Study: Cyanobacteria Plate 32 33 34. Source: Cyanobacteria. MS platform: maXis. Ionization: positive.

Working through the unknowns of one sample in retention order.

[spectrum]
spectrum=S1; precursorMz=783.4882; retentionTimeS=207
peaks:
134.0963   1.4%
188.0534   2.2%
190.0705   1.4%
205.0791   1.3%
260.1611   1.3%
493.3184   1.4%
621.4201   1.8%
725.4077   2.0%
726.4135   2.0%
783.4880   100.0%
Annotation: Ion C41H68N4NaO9+, likely [M+Na]+ of C41H68N4O9; structure open. This ion alone may not settle the call. Estimated probability 0.80.
Peak assignments: m/z 134.0963 C9H12N+; m/z 188.0534 C5H11NNaO5+; m/z 190.0705 C7H12NO5+; m/z 205.0791 C5H14N2NaO5+; m/z 725.4077 C37H58N4NaO9+ loss of C4H10; m/z 726.4135 C37H59N4NaO9+•; m/z 783.4880 C41H68N4NaO9+ precursor

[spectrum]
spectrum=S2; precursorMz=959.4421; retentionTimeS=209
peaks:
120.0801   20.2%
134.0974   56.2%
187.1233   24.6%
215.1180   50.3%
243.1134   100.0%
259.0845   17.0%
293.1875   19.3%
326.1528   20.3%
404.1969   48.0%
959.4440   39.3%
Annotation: By mass alone: 134.0974 C9H12N+, 120.0801 C8H10N+. Often a marker: 120.0801 (phenylalanine immonium); isomers are possible.

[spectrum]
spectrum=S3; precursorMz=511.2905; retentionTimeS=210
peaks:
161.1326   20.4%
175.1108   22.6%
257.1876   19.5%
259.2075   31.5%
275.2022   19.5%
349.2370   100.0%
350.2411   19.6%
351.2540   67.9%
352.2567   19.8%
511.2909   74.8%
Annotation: Ion formula probably C27H43O9+. Estimated probability 0.84.
Peak assignments: m/z 161.1326 C12H17+; m/z 175.1108 C12H15O+; m/z 275.2022 C18H27O2+; m/z 349.2370 C21H33O4+; m/z 351.2540 C21H35O4+; m/z 511.2909 C27H43O9+ precursor

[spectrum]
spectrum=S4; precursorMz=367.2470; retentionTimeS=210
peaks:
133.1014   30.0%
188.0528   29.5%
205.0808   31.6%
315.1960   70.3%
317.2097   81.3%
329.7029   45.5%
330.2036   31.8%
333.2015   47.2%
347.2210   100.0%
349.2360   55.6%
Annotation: Ion formula probably C21H35O5+.

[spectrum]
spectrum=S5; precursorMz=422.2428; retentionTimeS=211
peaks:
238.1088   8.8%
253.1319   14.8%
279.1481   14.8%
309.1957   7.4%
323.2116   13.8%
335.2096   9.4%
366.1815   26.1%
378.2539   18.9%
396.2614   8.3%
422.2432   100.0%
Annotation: Ion formula probably C25H32N3O3+. Estimated probability 0.51.
Peak assignments: m/z 238.1088 C15H14N2O+•; m/z 253.1319 C16H17N2O+; m/z 279.1481 C18H19N2O+; m/z 309.1957 C20H25N2O+; m/z 323.2116 C21H27N2O+ loss of C4H5NO2; m/z 335.2096 C22H27N2O+ loss of C3H5NO2; m/z 366.1815 C21H24N3O3+ loss of C4H8; m/z 378.2539 C24H32N3O+ loss of CO2; m/z 422.2432 C25H32N3O3+ precursor

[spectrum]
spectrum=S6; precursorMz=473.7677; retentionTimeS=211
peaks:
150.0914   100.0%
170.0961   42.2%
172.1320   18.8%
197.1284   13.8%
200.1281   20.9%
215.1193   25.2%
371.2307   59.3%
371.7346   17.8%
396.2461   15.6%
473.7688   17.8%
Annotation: By mass alone: 170.0961 C12H12N+.

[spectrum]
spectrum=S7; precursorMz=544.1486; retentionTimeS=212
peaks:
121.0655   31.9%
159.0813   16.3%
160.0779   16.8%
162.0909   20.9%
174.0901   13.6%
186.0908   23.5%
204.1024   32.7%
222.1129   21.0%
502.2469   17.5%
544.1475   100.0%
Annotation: By mass alone: 121.0655 C8H9O+.

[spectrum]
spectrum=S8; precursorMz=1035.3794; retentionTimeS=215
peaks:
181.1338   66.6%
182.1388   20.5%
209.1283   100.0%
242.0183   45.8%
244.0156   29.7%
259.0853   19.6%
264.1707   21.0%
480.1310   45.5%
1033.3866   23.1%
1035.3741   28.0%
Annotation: Not annotated.

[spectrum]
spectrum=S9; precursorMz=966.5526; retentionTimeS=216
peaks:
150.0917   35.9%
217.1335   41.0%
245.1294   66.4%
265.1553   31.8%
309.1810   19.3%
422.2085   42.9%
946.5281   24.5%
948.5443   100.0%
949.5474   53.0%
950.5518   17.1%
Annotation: Mass differences fit H2O to 948.5443. By mass alone: 150.0917 C9H12NO+.

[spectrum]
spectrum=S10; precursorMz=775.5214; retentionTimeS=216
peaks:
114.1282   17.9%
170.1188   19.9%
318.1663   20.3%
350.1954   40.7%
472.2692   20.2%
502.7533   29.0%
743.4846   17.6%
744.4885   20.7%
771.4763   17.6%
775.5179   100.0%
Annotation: By mass alone: 114.1282 C7H16N+.

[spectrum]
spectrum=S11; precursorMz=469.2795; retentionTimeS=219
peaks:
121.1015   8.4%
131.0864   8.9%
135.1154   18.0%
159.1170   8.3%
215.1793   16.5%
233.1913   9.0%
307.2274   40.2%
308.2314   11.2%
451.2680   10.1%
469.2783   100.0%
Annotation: Ion formula probably C25H41O8+. Estimated probability 0.86.
Peak assignments: m/z 121.1015 C9H13+; m/z 131.0864 C10H11+; m/z 159.1170 C12H15+; m/z 215.1793 C16H23+; m/z 233.1913 C16H25O+; m/z 307.2274 C19H31O3+; m/z 451.2680 C25H39O7+ loss of H2O; m/z 469.2783 C25H41O8+ precursor

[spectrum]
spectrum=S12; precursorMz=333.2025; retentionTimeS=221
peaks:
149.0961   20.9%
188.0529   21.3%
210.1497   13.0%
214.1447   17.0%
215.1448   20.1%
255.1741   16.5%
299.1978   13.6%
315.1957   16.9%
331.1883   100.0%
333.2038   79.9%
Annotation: Ion formula probably C18H30NaO4+. A better scan would help confirm this.

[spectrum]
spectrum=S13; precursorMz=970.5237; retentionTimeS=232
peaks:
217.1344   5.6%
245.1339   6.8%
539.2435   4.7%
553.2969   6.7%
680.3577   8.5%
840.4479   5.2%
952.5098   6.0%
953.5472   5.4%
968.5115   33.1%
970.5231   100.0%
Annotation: Mass differences fit H2O to 952.5098.

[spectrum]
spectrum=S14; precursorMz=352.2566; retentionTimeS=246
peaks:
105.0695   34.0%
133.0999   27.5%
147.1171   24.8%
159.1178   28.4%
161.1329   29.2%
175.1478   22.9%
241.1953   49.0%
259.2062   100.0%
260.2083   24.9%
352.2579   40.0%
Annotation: Ion formula probably C21H35O4+. The selected precursor is its M+1 isotope peak. Estimated probability 0.51.

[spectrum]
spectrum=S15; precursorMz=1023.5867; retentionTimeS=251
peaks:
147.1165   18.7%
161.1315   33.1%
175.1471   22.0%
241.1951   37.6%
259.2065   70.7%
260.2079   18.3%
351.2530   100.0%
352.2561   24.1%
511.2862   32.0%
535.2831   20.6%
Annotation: By mass alone: 147.1165 C11H15+.
